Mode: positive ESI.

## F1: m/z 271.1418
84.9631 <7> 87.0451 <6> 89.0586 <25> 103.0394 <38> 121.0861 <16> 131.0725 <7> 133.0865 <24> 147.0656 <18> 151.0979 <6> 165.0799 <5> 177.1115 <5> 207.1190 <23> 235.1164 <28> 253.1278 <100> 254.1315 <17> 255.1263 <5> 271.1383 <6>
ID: By mass alone: 121.0861 C5H13O3+, 89.0586 C4H9O2+. It comes off at 1.8 min.

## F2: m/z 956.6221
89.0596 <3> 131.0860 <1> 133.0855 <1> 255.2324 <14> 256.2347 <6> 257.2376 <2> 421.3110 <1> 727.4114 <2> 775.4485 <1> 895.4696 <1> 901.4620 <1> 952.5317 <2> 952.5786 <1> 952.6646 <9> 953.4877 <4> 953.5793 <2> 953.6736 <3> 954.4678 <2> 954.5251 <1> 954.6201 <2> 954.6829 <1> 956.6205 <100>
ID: By mass alone: 131.0860 C10H11+, 89.0596 C4H9O2+. It comes off at 6.7 min.

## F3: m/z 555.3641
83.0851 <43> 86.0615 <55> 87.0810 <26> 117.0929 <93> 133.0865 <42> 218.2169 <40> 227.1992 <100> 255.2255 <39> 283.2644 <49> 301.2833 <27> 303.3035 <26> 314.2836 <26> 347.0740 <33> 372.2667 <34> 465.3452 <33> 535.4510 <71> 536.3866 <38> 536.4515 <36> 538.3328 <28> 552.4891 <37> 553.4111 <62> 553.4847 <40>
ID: By mass alone: 87.0810 C5H11O+, 83.0851 C6H11+. It comes off at 8.6 min.

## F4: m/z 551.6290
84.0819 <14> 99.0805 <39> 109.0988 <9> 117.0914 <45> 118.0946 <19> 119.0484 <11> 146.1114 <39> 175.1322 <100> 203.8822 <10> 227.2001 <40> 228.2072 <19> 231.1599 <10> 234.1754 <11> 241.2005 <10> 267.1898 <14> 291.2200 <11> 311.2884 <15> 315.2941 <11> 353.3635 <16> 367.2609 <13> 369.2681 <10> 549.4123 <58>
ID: By mass alone: 117.0914 C6H13O2+, 99.0805 C6H11O+. It comes off at 9.0 min.

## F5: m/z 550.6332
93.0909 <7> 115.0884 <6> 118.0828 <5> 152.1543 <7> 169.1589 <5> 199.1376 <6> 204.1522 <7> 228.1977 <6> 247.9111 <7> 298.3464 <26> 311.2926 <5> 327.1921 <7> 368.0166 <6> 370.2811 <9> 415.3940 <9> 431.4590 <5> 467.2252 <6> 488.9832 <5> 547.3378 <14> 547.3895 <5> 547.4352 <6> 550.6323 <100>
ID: By mass alone: 169.1589 C11H21O+. It comes off at 9.2 min.

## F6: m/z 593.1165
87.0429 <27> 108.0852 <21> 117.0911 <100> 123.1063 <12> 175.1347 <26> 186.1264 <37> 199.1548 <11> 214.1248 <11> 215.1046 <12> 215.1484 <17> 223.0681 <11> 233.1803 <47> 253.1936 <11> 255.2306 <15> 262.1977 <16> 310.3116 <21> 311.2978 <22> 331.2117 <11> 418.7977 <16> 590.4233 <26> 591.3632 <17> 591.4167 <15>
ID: By mass alone: 117.0911 C6H13O2+, 87.0429 C4H7O2+. It comes off at 9.3 min.

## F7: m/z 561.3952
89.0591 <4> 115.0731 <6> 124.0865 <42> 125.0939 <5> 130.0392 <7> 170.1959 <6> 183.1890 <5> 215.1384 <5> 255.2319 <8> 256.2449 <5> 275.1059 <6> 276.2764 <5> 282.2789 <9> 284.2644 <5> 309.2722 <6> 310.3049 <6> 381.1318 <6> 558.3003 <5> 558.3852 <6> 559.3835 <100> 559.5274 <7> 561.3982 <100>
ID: By mass alone: 130.0392 C7H4N3+, 124.0865 C6H10N3+. It comes off at 9.6 min.

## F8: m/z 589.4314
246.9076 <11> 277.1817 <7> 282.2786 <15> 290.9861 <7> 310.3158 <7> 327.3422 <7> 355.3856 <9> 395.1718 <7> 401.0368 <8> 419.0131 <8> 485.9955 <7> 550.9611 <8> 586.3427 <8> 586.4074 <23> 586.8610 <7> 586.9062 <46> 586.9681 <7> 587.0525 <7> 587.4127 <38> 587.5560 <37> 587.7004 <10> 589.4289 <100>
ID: Unknown. It comes off at 10.1 min.

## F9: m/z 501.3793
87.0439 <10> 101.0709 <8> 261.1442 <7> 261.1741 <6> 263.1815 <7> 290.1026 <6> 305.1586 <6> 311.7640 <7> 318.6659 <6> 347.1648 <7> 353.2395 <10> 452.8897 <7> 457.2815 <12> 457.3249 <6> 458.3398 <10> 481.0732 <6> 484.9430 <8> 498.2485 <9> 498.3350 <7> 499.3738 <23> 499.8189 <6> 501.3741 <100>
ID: By mass alone: 101.0709 C4H9N2O+, 87.0439 C4H7O2+. It comes off at 10.3 min.

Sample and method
Source: Homo sapiens
MS platform: maXis impact HD
Study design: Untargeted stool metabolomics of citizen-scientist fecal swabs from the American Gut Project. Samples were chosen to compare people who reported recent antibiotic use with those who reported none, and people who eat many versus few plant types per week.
Extract: 90% ethanol-water
Material: stool (fecal swab)
Method: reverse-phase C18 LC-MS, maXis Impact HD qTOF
Dataset: American Gut Phase 1 - Metabolomics
